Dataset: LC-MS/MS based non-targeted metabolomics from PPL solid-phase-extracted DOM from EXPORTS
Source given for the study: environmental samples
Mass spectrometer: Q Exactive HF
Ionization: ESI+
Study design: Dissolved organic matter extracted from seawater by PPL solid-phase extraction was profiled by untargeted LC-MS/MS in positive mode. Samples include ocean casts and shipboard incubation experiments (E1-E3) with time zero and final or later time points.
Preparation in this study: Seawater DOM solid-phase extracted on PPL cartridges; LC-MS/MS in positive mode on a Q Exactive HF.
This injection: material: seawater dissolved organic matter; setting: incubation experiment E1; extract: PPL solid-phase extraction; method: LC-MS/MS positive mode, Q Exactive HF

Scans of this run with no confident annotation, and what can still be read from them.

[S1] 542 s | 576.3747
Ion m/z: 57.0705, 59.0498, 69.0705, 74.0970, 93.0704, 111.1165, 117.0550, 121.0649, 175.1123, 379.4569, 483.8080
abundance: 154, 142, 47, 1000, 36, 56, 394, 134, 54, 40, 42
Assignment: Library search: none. Candidate ion formulas, none certain: C29H54NO10+ (score 0.79, explains 84%). Assuming C29H54NO10+: assigned ions: 175.1123 C12H15O+, 121.0649 C8H9O+, 117.0550 C5H9O3+, 111.1165 C8H15+, 69.0705 C5H9+, 59.0498 C3H7O+, 57.0705 C4H9+.

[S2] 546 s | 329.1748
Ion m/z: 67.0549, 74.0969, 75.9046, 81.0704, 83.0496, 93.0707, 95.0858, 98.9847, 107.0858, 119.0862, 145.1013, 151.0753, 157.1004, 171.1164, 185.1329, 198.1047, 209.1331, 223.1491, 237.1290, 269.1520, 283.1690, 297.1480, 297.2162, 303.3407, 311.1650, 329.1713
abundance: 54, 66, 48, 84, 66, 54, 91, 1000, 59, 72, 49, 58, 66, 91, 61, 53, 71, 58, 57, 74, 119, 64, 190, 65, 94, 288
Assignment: The ion is C20H25O4+. Much of the strong signal is not assigned to this ion.

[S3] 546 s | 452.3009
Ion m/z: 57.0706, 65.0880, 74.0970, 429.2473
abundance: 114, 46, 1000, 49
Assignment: Ion formula probably C25H42NO6+. This ion alone may not settle the call.
Peak formulas, by exact mass: 57.0706: C4H9+ | 74.0970: C4H12N+
